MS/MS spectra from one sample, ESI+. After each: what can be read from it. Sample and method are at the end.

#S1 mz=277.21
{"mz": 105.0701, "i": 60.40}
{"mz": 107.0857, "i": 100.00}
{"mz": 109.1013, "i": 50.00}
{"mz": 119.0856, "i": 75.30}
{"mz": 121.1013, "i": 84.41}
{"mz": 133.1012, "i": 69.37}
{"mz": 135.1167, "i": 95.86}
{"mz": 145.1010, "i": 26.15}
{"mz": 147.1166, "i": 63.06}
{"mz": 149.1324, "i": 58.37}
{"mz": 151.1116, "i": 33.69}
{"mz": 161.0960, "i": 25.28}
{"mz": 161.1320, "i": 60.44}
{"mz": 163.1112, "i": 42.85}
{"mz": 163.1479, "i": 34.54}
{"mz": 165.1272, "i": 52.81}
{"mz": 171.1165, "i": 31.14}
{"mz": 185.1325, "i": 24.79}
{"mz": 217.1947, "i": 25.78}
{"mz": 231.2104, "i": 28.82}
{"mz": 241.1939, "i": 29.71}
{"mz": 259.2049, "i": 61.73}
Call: No formula scored well. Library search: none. Eluted at 4.8 min.

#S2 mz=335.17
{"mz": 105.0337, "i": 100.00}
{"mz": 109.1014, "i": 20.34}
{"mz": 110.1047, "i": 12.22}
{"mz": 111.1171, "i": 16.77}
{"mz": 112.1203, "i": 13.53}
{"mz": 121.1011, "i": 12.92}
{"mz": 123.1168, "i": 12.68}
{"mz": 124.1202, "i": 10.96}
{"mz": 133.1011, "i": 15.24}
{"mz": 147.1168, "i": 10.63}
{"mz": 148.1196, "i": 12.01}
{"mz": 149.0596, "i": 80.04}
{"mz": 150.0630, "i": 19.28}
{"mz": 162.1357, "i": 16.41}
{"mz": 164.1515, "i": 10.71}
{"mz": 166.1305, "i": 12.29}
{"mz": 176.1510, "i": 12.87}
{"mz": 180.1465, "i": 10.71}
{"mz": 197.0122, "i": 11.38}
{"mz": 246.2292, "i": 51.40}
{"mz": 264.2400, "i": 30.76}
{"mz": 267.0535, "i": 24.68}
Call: Low-mass fragments fit 133.1011 C10H13+, 123.1168 C9H15+, 121.1011 C9H13+, 111.1171 C8H15+, 109.1014 C8H13+. No formula scored well. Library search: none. Eluted at 5.0 min.

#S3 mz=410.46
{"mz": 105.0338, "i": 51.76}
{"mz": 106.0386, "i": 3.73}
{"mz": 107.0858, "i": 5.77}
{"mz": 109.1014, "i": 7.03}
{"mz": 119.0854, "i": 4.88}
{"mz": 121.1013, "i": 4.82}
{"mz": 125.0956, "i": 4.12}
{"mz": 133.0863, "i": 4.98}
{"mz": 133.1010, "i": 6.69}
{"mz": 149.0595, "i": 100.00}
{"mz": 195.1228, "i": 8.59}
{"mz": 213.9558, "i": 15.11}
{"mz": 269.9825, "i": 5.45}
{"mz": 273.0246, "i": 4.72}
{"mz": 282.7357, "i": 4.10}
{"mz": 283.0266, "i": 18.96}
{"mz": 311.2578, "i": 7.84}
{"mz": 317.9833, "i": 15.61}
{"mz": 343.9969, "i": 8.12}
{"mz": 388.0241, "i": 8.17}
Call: Low-mass fragments fit 133.1010 C10H13+, 109.1014 C8H13+, 107.0858 C8H11+. No formula scored well. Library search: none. Eluted at 4.9 min.

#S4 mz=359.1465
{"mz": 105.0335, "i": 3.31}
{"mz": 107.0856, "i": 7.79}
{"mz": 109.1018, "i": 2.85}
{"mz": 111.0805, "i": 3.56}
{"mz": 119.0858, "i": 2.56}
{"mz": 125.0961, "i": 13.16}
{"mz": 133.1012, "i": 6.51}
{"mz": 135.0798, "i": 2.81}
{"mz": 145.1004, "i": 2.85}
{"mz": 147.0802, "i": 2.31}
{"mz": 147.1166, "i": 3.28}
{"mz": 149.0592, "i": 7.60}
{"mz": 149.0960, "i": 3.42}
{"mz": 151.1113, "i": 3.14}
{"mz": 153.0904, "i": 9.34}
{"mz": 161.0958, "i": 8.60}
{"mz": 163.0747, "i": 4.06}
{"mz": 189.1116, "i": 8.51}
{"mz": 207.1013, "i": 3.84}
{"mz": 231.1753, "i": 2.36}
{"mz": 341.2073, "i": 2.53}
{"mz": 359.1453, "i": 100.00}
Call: Low-mass fragments fit 149.0960 C10H13O+, 147.1166 C11H15+, 145.1004 C11H13+, 133.1012 C10H13+, 125.0961 C8H13O+, 119.0858 C9H11+, 111.0805 C7H11O+, 109.1018 C8H13+, 107.0856 C8H11+. No formula scored well. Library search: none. Eluted at 4.4 min.

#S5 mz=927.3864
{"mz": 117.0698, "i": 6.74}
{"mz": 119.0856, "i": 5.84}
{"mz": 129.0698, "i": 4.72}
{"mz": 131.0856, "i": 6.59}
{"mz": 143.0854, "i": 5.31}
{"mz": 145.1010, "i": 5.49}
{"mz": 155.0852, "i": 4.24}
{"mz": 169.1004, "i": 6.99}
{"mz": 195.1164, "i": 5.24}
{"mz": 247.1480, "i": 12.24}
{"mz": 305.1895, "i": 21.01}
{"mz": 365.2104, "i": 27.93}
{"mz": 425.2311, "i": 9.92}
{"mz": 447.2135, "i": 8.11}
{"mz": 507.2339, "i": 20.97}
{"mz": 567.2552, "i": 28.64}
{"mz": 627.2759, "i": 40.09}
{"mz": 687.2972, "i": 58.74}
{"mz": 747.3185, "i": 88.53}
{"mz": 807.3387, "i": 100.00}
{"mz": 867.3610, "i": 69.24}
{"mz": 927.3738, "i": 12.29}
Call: Low-mass fragments fit 169.1004 C13H13+, 145.1010 C11H13+, 143.0854 C11H11+, 131.0856 C10H11+, 119.0856 C9H11+, 117.0698 C9H9+. No formula scored well. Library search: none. Eluted at 4.8 min.

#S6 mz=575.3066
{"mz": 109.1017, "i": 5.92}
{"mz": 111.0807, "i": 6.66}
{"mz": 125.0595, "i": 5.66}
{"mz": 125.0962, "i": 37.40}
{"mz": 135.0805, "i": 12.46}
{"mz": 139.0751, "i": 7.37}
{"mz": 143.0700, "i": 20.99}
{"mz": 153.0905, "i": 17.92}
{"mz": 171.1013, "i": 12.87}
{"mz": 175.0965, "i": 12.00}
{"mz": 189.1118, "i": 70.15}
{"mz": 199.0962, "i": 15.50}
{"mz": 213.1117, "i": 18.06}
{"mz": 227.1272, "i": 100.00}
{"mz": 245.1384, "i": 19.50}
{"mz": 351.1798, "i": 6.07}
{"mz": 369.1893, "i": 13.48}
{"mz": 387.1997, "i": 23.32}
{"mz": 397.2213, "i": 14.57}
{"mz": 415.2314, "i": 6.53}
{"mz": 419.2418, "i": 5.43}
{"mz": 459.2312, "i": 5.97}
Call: Low-mass fragments fit 135.0805 C9H11O+, 125.0962 C8H13O+, 125.0595 C7H9O2+, 111.0807 C7H11O+, 109.1017 C8H13+. No formula scored well. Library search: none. Eluted at 4.5 min.

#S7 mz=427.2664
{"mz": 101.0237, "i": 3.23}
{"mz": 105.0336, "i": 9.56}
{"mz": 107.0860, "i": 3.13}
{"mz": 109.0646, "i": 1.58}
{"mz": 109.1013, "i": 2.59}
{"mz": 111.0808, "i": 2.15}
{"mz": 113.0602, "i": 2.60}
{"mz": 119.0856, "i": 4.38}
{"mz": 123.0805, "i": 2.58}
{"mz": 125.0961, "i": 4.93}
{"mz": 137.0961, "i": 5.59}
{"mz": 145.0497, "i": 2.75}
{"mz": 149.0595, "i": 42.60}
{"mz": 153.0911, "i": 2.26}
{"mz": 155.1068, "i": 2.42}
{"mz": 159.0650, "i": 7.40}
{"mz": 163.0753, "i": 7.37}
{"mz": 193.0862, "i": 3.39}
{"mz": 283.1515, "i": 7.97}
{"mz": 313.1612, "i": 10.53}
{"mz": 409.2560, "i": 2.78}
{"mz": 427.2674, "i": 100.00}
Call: Low-mass fragments fit 155.1068 C9H15O2+, 137.0961 C9H13O+, 125.0961 C8H13O+, 123.0805 C8H11O+, 119.0856 C9H11+, 113.0602 C6H9O2+, 111.0808 C7H11O+, 109.1013 C8H13+, 107.0860 C8H11+, 101.0237 C4H5O3+. No formula scored well. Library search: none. Eluted at 4.0 min.

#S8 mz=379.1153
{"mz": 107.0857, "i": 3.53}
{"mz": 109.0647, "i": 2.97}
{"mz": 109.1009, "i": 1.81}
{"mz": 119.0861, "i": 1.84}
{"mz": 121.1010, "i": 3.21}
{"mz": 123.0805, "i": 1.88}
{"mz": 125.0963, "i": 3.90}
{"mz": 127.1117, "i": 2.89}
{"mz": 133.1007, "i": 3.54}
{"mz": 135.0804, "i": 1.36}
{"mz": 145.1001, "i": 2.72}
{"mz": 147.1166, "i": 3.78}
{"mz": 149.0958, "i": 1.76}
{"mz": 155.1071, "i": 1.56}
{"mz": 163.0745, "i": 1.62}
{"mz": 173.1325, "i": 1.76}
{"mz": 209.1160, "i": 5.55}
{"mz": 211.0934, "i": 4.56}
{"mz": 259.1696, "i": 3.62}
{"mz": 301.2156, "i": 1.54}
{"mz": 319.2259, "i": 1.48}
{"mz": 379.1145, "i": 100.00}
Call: Low-mass fragments fit 173.1325 C13H17+, 155.1071 C9H15O2+, 147.1166 C11H15+, 135.0804 C9H11O+, 133.1007 C10H13+, 127.1117 C8H15O+, 125.0963 C8H13O+, 123.0805 C8H11O+, 121.1010 C9H13+, 119.0861 C9H11+, 109.1009 C8H13+, 109.0647 C7H9O+, 107.0857 C8H11+. No formula scored well. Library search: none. Eluted at 4.5 min.

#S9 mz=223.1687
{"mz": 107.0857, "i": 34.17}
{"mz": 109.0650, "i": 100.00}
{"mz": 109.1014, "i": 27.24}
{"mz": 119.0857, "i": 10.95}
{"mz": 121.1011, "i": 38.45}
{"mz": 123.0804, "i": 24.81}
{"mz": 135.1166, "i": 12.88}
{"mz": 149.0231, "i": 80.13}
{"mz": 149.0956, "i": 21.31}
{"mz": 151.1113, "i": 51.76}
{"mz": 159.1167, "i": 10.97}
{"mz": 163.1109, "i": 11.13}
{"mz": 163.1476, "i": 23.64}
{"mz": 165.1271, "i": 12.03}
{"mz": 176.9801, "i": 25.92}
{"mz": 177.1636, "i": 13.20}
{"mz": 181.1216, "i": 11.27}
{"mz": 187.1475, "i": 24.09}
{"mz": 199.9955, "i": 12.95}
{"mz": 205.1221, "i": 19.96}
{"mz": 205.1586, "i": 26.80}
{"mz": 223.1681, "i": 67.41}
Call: Low-mass fragments fit 163.1476 C12H19+, 135.1166 C10H15+, 123.0804 C8H11O+, 121.1011 C9H13+, 119.0857 C9H11+, 109.1014 C8H13+, 109.0650 C7H9O+, 107.0857 C8H11+. No formula scored well. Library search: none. Eluted at 4.4 min.

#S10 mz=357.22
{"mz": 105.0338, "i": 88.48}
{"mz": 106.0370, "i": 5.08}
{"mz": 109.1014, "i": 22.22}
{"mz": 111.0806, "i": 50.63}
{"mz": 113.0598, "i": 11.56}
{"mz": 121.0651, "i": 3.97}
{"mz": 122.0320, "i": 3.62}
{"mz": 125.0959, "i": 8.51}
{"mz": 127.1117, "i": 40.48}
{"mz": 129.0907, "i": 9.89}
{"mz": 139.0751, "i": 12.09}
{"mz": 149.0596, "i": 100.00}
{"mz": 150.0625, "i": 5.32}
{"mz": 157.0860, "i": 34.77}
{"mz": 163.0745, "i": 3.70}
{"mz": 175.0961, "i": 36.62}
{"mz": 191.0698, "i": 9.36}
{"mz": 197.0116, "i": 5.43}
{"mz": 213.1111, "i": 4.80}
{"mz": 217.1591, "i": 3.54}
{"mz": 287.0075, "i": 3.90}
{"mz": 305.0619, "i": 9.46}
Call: Low-mass fragments fit 157.0860 C8H13O3+, 127.1117 C8H15O+, 125.0959 C8H13O+, 113.0598 C6H9O2+, 111.0806 C7H11O+, 109.1014 C8H13+. No formula scored well. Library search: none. Eluted at 4.8 min.

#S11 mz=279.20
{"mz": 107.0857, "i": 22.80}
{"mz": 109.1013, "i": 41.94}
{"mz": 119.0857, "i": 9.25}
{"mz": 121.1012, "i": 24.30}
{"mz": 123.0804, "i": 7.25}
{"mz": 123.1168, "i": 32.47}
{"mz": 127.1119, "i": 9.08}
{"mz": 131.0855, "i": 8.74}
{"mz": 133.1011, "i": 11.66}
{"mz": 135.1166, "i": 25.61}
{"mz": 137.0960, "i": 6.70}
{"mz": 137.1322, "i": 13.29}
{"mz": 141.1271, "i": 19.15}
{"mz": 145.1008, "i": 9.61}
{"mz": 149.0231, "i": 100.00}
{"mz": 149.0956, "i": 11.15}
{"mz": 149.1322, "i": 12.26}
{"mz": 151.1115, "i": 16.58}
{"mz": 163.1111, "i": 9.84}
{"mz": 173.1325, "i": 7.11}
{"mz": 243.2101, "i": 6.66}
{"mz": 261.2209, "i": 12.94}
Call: No formula scored well. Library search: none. Eluted at 4.8 min.

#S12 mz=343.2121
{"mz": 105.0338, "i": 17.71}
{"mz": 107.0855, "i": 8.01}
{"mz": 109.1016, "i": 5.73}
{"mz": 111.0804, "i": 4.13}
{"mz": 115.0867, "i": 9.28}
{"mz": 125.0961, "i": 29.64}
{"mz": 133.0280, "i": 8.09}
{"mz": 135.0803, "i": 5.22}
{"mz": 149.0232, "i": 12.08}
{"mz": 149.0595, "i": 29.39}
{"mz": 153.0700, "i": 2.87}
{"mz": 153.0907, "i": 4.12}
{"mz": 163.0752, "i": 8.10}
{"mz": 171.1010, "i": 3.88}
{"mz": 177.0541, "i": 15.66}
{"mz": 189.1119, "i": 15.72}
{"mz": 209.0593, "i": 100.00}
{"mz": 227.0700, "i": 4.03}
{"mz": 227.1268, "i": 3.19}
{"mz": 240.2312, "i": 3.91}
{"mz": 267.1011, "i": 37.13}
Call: Low-mass fragments fit 135.0803 C9H11O+, 125.0961 C8H13O+, 115.0867 C5H11N2O+, 109.1016 C8H13+, 107.0855 C8H11+. No formula scored well. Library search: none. Eluted at 4.4 min.

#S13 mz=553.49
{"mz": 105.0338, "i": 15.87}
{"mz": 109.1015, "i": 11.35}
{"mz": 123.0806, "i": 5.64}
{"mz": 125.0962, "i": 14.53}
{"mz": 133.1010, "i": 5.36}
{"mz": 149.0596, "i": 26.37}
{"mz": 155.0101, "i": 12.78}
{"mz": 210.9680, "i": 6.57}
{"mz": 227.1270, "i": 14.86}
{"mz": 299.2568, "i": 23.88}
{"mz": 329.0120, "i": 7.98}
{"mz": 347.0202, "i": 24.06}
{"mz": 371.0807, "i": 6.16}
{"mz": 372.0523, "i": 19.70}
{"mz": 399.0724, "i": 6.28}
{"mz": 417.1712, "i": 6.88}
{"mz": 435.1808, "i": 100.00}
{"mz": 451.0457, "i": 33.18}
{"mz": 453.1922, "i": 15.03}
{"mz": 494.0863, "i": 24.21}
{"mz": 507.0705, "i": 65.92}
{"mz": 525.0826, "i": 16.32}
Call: Low-mass fragments fit 133.1010 C10H13+, 125.0962 C8H13O+, 123.0806 C8H11O+, 109.1015 C8H13+. No formula scored well. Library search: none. Eluted at 4.9 min.

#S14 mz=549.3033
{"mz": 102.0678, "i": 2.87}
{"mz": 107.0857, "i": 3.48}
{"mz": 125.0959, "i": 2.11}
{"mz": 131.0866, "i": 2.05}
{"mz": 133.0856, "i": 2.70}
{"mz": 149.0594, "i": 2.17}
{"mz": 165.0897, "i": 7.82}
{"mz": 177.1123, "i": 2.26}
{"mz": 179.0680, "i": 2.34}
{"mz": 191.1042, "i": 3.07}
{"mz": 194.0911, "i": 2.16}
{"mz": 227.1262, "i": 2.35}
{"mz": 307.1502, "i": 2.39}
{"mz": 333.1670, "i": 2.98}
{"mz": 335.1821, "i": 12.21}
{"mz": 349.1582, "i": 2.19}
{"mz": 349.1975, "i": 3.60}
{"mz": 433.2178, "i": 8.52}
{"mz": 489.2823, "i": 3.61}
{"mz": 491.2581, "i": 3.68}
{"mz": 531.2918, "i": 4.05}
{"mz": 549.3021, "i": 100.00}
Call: Low-mass fragments fit 125.0959 C8H13O+, 107.0857 C8H11+. No formula scored well. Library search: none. Eluted at 4.0 min.

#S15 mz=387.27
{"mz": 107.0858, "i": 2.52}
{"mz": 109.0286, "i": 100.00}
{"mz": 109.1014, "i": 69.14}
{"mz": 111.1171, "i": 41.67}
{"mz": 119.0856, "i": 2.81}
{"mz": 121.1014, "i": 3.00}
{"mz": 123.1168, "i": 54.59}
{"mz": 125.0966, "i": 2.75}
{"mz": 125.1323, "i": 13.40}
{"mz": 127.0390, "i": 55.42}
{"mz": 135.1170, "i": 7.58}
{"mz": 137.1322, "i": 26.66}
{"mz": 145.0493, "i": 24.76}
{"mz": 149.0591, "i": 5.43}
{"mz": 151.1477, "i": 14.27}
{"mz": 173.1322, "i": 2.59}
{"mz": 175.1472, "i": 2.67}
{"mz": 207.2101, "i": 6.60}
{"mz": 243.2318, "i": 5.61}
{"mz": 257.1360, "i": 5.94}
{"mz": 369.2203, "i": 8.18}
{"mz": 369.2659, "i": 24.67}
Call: Low-mass fragments fit 151.1477 C11H19+, 137.1322 C10H17+, 135.1170 C10H15+, 127.0390 C6H7O3+, 125.1323 C9H17+, 123.1168 C9H15+, 111.1171 C8H15+, 109.1014 C8H13+, 109.0286 C6H5O2+. No formula scored well. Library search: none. Eluted at 5.0 min.

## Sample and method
Organisms in the study include: Homo sapiens, Felis catus
MS platform: qExactive
Preparation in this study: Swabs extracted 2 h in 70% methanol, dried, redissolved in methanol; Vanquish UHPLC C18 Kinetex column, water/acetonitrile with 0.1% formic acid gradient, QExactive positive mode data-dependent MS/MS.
This injection: extract: 70% methanol swab extract; method: C18 reversed phase, positive mode, QExactive, data-dependent MS/MS
Study: Fermentation Festival Samples GNPS
Accession: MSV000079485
